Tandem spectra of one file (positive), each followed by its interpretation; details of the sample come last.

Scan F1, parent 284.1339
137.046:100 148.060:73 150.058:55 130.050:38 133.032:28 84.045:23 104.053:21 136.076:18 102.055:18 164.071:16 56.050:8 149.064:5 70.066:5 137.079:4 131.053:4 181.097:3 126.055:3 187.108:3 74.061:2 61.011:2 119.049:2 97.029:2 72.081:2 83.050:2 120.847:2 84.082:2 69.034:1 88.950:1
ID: The ion is C10H22NO8+. Another ion of the same compound would help confirm this. Retention 19 s.

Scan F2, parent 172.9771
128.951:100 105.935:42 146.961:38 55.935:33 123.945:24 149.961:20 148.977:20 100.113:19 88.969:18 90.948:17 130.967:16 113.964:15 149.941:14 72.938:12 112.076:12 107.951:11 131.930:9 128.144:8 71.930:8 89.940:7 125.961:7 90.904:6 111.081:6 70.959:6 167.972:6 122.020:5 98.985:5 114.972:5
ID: Likely inorganic or metal-containing ion. (p = 0.80). Retention 25 s.

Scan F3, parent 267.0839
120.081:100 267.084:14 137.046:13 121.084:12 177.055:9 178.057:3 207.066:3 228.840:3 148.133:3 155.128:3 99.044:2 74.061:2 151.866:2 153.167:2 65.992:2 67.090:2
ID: Fragments with one fitting formula: 137.046 C5H5N4O+, 120.081 C8H10N+. Formula candidates: C9H11N6O4+ (score 0.30, explains 45%). Retention 28 s.

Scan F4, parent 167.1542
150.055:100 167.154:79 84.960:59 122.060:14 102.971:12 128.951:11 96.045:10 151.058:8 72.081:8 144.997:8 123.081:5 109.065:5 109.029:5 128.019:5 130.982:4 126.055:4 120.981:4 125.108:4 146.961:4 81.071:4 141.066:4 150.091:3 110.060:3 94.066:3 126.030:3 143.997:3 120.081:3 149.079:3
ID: Best ion formula, uncertain: C10H19N2+. The call may need more than this one scan. Much of the strong signal is not assigned to this ion. Retention 19 s.

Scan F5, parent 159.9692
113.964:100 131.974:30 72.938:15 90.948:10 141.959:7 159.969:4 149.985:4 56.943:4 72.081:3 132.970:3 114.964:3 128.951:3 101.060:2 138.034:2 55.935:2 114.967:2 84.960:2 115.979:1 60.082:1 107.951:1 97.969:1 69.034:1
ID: Likely inorganic or metal-containing ion. (p = 0.80). Retention 18 s.

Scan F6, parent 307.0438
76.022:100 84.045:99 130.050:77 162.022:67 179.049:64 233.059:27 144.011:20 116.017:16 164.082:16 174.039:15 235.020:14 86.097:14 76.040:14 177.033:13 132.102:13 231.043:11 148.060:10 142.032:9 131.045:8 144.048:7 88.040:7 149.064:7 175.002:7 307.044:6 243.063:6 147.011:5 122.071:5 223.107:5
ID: Best ion formula, uncertain: C10H12KN4O5+. Another ion of the same compound would help confirm this. Retention 23 s.

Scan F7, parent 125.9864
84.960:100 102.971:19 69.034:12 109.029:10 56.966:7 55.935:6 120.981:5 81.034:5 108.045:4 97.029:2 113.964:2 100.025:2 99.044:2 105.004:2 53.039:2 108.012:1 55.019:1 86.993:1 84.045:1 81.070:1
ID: Probably not a sample metabolite as such: calcium adduct ion, CaC3H4NO2+. (p = 0.65). Retention 18 s.

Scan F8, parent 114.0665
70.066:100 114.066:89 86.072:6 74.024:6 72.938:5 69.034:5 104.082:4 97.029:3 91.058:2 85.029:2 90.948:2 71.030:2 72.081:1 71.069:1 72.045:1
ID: The ion is C4H8N3O+. Retention 15 s.

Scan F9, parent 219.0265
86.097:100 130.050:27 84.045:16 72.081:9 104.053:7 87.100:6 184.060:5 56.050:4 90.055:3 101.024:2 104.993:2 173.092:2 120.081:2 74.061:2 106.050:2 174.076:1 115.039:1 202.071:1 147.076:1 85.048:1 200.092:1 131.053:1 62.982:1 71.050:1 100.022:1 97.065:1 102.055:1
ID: Fragments with one fitting formula: 130.050 C5H8NO3+, 84.045 C4H6NO+. Retention 19 s.

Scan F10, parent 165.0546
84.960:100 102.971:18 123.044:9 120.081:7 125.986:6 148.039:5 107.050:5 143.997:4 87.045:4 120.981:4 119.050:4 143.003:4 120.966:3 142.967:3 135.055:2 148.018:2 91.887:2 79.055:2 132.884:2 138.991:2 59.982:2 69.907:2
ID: Probably not a sample metabolite as such: calcium adduct ion, CaC3H13N2O3+. (p = 0.56). Retention 22 s.

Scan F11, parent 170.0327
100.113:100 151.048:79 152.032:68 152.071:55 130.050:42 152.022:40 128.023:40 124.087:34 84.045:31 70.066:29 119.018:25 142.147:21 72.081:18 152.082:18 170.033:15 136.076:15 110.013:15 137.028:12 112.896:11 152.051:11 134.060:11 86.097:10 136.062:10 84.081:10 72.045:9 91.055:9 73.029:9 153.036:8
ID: Precursor loses H2O to 152.022, C2H2O to 128.023, C2H4O2 to 110.013. Best ion formula, uncertain: C4H9KN3O2+. Another ion of the same compound would help confirm this. Much of the strong signal is not assigned to this ion. Retention 14 s.

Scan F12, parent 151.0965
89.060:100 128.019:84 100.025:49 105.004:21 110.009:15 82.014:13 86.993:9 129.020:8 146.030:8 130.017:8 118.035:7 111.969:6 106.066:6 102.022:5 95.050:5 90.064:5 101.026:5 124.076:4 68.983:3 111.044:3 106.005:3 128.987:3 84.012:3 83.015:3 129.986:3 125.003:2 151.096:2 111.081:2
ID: Likely Triethylene glycol, OCCOCCOCCO (C6H14O4, [M+H]+). Much of the strong signal is not assigned to this ion. Retention 24 s.

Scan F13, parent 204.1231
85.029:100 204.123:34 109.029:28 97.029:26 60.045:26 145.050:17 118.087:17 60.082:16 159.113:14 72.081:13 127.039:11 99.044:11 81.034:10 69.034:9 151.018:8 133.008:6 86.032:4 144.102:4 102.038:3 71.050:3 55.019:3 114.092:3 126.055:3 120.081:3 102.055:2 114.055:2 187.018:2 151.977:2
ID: Precursor loses C3H9N to 145.050, C5H8O4 to 72.081. Formula candidates: C9H18NO4+ (score 0.76, explains 56%). Under C9H18NO4+: fragment formulas: 109.029 C6H5O2+, 85.029 C4H5O2+. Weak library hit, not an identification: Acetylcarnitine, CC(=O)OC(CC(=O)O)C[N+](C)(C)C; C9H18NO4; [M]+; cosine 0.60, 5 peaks. Retention 19 s.

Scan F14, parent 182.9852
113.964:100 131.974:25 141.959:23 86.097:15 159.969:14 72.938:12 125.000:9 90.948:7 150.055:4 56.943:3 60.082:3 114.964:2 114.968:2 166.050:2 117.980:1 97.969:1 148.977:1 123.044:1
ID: Likely inorganic or metal-containing ion. (p = 0.80). Retention 23 s.

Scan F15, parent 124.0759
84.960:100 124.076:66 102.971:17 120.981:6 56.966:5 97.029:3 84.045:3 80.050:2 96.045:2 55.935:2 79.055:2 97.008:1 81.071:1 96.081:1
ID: Best ion formula, uncertain: C7H10NO+. The call may need more than this one scan. Much of the strong signal is not assigned to this ion. Retention 21 s.

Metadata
Organism or sample type: Homo sapiens
MS platform: Q Exactive
Study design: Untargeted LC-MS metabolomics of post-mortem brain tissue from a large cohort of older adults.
This injection: material: brain tissue
Project: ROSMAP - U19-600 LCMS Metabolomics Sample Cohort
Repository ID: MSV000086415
